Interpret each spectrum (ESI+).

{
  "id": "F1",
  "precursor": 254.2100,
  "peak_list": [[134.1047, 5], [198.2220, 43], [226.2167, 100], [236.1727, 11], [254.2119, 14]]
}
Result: Best ion formula, uncertain: C15H28NO2+. Retention 66.3 min.
Fragment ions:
- 198.2220 C13H28N+ loss of C2O2
- 226.2167 C14H28NO+ loss of CO
- 254.2119 C15H28NO2+ precursor

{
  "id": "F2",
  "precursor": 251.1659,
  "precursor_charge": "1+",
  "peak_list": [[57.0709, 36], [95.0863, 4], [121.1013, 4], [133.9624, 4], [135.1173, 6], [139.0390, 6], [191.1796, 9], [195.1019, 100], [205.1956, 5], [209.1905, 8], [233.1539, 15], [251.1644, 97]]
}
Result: Tentatively 3,5-Di-Tert-Butyl-4-Hydroxybenzoic Acid, CC(C)(C)c1cc(C(=O)O)cc(C(C)(C)C)c1O (C15H22O3, [M+H]+). Class: Benzene and substituted derivatives. Retention 65.4 min.
Fragment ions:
- 57.0709 C4H9+ loss of C11H14O3
- 95.0863 C7H11+ loss of C8H12O3
- 121.1013 C9H13+ loss of C6H10O3
- 135.1173 C10H15+ loss of C5H8O3
- 139.0390 C7H7O3+ loss of C8H16
- 195.1019 C11H15O3+ loss of C4H8
- 233.1539 C15H21O2+ loss of H2O
- 251.1644 C15H23O3+ precursor
Candidates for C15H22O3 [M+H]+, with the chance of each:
- 3,5-Di-Tert-Butyl-4-Hydroxybenzoic Acid, CC(C)(C)c1cc(C(=O)O)cc(C(C)(C)C)c1O, p=0.67
- none of these, p=0.33

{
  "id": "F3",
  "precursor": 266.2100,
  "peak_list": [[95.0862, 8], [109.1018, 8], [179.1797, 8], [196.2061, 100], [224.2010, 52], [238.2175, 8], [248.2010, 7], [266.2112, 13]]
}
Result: Formula: undetermined. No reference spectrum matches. Retention 65.8 min.

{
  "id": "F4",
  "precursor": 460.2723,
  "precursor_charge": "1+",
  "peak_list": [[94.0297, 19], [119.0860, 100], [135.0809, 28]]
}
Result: Formula candidates: C26H38NO6+ (score 0.59, explains 57%). Assuming C26H38NO6+: main product ions: 135.0809 C9H11O+, 119.0860 C9H11+, 94.0297 C5H4NO+. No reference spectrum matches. Retention 66.3 min.

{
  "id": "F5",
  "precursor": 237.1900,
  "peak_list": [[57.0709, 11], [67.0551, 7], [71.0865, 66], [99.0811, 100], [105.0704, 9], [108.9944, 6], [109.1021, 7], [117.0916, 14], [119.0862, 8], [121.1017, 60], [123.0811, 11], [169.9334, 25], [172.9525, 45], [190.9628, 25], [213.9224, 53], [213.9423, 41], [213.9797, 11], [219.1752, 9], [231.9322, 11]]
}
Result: Formula: undetermined. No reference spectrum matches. Retention 65.6 min.

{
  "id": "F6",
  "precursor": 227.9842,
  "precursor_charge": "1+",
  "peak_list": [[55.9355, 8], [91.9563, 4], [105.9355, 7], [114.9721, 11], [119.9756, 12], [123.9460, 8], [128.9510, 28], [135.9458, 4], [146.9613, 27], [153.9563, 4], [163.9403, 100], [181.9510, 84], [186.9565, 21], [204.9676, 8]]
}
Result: Reads as inorganic or metal-containing ion. Retention 65.8 min.

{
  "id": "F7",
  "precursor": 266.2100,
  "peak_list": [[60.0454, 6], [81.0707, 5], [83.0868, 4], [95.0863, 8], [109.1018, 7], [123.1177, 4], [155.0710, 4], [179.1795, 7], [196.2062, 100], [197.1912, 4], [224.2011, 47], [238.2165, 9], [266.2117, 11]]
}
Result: Low-mass fragments fit 60.0454 C2H6NO+. Formula: undetermined. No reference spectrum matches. Retention 65.2 min.

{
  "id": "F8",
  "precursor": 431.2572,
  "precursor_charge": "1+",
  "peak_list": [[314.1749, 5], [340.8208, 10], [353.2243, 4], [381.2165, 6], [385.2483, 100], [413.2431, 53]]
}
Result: Best ion formula, uncertain: C24H35N2O5+. Retention 65.5 min.
Fragment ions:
- 314.1749 C19H24NO3+ loss of C5H11NO2
- 353.2243 C22H29N2O2+ loss of C2H6O3
- 381.2165 C23H29N2O3+ loss of CH6O2
- 385.2483 C23H33N2O3+ loss of CH2O2
- 413.2431 C24H33N2O4+ loss of H2O

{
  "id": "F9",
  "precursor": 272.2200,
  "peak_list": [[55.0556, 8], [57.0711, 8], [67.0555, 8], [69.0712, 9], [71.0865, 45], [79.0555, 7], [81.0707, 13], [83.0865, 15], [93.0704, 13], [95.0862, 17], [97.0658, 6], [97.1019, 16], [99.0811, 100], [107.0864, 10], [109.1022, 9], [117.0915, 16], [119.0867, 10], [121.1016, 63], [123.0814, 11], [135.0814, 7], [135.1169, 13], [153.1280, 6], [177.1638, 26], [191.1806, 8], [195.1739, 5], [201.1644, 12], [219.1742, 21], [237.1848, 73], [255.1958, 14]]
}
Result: Low-mass fragments fit 71.0865 C5H11+. Formula: undetermined. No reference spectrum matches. Retention 65.6 min.

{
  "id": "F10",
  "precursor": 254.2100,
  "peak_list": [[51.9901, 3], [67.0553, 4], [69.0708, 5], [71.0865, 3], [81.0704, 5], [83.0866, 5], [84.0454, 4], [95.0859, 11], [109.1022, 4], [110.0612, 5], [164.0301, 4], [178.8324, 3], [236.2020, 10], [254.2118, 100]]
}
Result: Low-mass fragments fit 95.0859 C7H11+, 81.0704 C6H9+, 71.0865 C5H11+. Formula: undetermined. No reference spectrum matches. Retention 65.6 min.

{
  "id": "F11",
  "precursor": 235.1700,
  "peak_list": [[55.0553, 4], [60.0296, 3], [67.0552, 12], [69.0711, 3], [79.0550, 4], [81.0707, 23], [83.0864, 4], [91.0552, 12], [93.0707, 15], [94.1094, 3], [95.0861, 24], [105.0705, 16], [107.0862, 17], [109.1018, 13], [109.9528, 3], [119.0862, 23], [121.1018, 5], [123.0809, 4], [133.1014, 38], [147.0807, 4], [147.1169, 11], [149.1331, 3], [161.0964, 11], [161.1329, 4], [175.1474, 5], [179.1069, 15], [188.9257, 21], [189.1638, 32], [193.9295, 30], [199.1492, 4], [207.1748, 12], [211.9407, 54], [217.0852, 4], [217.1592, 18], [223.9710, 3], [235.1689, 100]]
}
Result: The ion is C15H23O2+. Retention 66.3 min.
Fragment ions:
- 55.0553 C4H7+ loss of C11H16O2
- 67.0552 C5H7+ loss of C10H16O2
- 79.0550 C6H7+ loss of C9H16O2
- 81.0707 C6H9+ loss of C9H14O2
- 83.0864 C6H11+ loss of C9H12O2
- 91.0552 C7H7+ loss of C8H16O2
- 93.0707 C7H9+ loss of C8H14O2
- 95.0861 C7H11+ loss of C8H12O2
- 105.0705 C8H9+ loss of C7H14O2
- 107.0862 C8H11+ loss of C7H12O2
- 109.1018 C8H13+ loss of C7H10O2
- 119.0862 C9H11+ loss of C6H12O2
- 121.1018 C9H13+ loss of C6H10O2
- 123.0809 C8H11O+ loss of C7H12O
- 133.1014 C10H13+ loss of C5H10O2
- 147.0807 C10H11O+ loss of C5H12O
- 147.1169 C11H15+ loss of C4H8O2
- 149.1331 C11H17+ loss of C4H6O2
- 161.0964 C11H13O+ loss of C4H10O
- 161.1329 C12H17+ loss of C3H6O2
- 179.1069 C11H15O2+ loss of C4H8
- 189.1638 C14H21+ loss of CH2O2
- 199.1492 C15H19+ loss of 2 H2O
- 207.1748 C14H23O+ loss of CO
- 217.1592 C15H21O+ loss of H2O
- 235.1689 C15H23O2+ precursor

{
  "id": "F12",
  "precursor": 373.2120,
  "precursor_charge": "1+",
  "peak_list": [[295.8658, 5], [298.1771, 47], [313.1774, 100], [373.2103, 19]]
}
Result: Best ion formula, uncertain: C19H30N2NaO4+. Another ion of the same compound would help confirm this. Retention 65.6 min.
Fragment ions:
- 298.1771 C17H25NNaO2+ loss of C2H5NO2
- 313.1774 C18H26NaO3+ loss of CH4N2O
- 373.2103 C19H30N2NaO4+ precursor

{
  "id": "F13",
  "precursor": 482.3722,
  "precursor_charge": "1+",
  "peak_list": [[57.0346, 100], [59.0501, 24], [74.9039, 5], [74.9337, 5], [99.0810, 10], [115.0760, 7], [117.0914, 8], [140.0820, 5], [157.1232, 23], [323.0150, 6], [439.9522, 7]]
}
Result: Ion C24H52NO8+, likely [M+NH4]+ of C24H48O8; structure open. Class: Organooxygen compounds. Retention 66.5 min.
Fragment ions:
- 57.0346 C3H5O+
- 59.0501 C3H7O+
- 99.0810 C6H11O+
- 115.0760 C6H11O2+
- 117.0914 C6H13O2+
- 157.1232 C9H17O2+
Candidates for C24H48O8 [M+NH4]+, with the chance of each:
- C=CCOCC(C)OCC(C)OCC(C)OCC(C)OCC(C)OCC(C)OCC(C)O (in silico), p=0.22
- none of these, p=0.78

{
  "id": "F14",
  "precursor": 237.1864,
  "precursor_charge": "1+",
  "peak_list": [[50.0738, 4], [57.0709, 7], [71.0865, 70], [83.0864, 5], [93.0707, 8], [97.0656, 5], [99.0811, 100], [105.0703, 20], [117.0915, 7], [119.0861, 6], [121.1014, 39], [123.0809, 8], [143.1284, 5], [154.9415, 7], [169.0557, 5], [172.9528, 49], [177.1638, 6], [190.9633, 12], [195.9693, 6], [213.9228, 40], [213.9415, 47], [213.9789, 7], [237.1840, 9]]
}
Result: Ion C15H25O2+, likely [M+H]+ of C15H24O2; structure open. Retention 65.6 min.
Fragment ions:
- 57.0709 C4H9+ loss of C11H16O2
- 71.0865 C5H11+ loss of C10H14O2
- 83.0864 C6H11+ loss of C9H14O2
- 93.0707 C7H9+ loss of C8H16O2
- 97.0656 C6H9O+ loss of C9H16O
- 99.0811 C6H11O+ loss of C9H14O
- 105.0703 C8H9+ loss of C7H16O2
- 117.0915 C6H13O2+ loss of C9H12
- 119.0861 C9H11+ loss of C6H14O2
- 121.1014 C9H13+ loss of C6H12O2
- 123.0809 C8H11O+ loss of C7H14O
- 177.1638 C13H21+ loss of C2H4O2
- 237.1840 C15H25O2+ precursor

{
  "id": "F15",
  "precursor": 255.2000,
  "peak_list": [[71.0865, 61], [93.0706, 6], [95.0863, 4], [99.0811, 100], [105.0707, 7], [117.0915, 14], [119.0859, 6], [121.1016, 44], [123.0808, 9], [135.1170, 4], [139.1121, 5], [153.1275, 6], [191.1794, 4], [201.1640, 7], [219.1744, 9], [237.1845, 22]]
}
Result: Formula: undetermined. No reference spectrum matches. Retention 65.6 min.

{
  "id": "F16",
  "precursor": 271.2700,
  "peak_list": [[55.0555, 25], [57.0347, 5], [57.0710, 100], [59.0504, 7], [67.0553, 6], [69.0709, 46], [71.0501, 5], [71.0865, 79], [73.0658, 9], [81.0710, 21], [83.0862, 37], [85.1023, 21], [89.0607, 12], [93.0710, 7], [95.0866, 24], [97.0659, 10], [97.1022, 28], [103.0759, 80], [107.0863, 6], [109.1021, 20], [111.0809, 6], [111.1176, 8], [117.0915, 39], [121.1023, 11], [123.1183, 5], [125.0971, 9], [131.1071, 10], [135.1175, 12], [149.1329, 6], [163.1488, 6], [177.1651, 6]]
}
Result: Low-mass fragments fit 71.0865 C5H11+, 69.0709 C5H9+, 67.0553 C5H7+, 57.0710 C4H9+. Formula: undetermined. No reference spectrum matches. Retention 65.5 min.

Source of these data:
Species: Streptomyces coelicolor
MS platform: Diones UltiMate 3000
Preparation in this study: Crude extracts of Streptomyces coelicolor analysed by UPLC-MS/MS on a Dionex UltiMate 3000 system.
Data set: Streptomyces data August 2019
